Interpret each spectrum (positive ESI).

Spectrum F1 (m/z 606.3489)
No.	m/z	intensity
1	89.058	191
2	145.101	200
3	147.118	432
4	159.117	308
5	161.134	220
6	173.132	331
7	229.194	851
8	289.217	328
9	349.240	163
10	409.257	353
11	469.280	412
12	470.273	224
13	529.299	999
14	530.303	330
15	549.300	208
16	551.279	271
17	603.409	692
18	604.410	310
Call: Ion formula probably C29H52NO12+. This scan alone may not settle the call. Estimated probability 0.77. Retention time: 355 s.

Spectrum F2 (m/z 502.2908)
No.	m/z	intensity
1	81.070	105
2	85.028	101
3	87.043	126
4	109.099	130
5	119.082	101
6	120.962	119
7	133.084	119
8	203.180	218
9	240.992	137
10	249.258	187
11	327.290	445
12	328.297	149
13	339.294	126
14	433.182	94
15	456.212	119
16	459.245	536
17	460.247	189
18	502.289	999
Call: A weak lead: LPE 18:1, C23H46NO7P, [M+Na]+. This scan alone may not settle the call. Estimated probability 0.63. Retention time: 355 s.

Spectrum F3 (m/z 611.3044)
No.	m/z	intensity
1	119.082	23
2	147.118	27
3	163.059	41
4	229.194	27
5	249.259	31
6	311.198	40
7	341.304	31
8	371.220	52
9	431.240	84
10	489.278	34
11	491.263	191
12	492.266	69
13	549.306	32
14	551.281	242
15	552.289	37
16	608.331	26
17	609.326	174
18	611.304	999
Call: Ion formula probably C29H48NaO12+. This scan alone may not settle the call. Estimated probability 0.81. Retention time: 356 s.

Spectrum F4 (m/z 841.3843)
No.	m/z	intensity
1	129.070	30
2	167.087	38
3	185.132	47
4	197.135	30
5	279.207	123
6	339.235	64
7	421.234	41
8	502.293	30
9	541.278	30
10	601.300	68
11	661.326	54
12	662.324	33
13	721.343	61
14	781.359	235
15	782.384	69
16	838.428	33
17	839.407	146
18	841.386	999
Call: Ion formula probably C41H54N8NaO10+. This scan alone may not settle the call. Estimated probability 0.79. Retention time: 358 s.

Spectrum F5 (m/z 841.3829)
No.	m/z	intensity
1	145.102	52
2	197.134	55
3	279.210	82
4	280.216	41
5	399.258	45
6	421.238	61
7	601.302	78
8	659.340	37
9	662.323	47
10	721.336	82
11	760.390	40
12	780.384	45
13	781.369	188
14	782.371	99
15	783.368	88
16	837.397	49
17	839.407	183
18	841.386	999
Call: Ion formula probably C41H54N8NaO10+. This scan alone may not settle the call. Estimated probability 0.79. Retention time: 359 s.

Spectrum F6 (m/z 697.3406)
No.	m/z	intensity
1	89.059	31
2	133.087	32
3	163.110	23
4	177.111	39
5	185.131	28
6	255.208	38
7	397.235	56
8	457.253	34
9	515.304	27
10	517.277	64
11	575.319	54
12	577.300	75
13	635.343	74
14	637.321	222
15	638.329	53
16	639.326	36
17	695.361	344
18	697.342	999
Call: Ion formula probably C33H54NaO14+. This scan alone may not settle the call. Estimated probability 0.80. Retention time: 360 s.

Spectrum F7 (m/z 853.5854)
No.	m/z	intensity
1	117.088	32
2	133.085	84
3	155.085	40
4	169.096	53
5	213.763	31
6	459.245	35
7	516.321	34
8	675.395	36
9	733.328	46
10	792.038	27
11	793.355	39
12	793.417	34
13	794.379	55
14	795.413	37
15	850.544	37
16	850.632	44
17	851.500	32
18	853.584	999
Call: Ion formula C42H86NaO15+; adduct and structure open. This ion alone may not settle the call. Retention time: 361 s.

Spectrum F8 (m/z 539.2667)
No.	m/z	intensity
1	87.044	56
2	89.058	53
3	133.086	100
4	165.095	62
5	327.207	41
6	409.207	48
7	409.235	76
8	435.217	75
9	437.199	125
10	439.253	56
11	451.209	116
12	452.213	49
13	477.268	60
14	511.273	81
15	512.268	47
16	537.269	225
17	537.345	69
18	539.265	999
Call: Precursor loses CO to 511.273. Low-mass fragments fit 89.058 C4H9O2+, 87.044 C4H7O2+. Often a marker: 89.058 (polyethylene glycol unit); isomers are possible. Retention time: 361 s.

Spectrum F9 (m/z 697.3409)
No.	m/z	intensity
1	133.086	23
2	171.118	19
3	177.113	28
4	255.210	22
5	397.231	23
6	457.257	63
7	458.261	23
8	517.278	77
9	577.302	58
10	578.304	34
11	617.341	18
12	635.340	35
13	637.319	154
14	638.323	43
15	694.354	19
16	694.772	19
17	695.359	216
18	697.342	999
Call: Ion formula probably C33H54NaO14+. This scan alone may not settle the call. Estimated probability 0.80. Retention time: 361 s.

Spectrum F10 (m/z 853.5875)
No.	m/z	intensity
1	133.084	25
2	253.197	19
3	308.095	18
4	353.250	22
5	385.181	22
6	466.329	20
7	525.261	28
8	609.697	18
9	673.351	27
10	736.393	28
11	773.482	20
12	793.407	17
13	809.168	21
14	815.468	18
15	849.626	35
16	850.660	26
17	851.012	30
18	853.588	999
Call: Ion formula probably C42H86NaO15+. This ion alone may not settle the call. Retention time: 362 s.

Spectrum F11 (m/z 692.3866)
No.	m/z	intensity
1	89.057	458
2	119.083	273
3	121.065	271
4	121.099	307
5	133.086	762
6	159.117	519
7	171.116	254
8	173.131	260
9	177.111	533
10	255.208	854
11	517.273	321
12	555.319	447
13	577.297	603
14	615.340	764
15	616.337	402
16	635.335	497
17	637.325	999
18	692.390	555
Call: Low-mass fragments fit 171.116 C13H15+, 133.086 C6H13O3+, 121.065 C8H9O+. Often a marker: 133.086 (polyethylene glycol unit); isomers are possible. Retention time: 362 s.

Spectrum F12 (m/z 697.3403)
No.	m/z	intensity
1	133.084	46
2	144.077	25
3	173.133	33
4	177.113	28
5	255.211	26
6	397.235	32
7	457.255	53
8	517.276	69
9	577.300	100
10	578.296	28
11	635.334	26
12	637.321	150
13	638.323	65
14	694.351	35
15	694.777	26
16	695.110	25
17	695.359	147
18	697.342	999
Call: Ion formula probably C33H54NaO14+. This scan alone may not settle the call. Estimated probability 0.81. Retention time: 362 s.

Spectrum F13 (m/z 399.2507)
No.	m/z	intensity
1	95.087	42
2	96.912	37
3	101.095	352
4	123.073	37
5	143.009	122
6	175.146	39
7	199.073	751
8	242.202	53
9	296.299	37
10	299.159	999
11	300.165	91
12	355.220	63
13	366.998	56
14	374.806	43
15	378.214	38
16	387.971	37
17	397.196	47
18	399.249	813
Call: [M+H]+ of C18H39O7P, probably Tri(butoxyethyl)phosphate, CCCCOCCOP(=O)(OCCOCCCC)OCCOCCCC. Class: Organic phosphoric acids and derivatives. Estimated probability 0.87. Retention time: 362 s.
Ranked candidates for C18H39O7P [M+H]+: 87% Tri(butoxyethyl)phosphate, CCCCOCCOP(=O)(OCCOCCCC)OCCOCCCC; 3% tris[2-(2-methylpropoxy)ethyl] phosphate, CC(C)COCCOP(=O)(OCCOCC(C)C)OCCOCC(C)C; 10% other

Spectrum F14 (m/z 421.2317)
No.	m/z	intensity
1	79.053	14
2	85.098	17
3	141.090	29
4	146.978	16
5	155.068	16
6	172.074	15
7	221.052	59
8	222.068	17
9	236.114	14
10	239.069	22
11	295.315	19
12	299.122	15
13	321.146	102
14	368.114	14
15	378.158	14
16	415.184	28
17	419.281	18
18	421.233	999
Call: Ion formula probably C18H39NaO7P+. Retention time: 362 s.

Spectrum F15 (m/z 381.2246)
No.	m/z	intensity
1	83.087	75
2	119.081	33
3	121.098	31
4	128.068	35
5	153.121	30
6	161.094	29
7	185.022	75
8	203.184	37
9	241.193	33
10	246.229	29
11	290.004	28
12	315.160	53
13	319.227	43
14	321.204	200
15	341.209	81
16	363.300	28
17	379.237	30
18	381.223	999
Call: Ion formula probably C19H34NaO6+. This scan alone may not settle the call. Retention time: 363 s.

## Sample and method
Organism: Homo sapiens
Acquired on: maXis
Study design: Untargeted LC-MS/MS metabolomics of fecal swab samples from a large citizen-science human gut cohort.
Clinical group: unhealthy (not otherwise specified)
Extract: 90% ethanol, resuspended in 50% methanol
Material: feces
Dataset: AmericanGut3K dataset
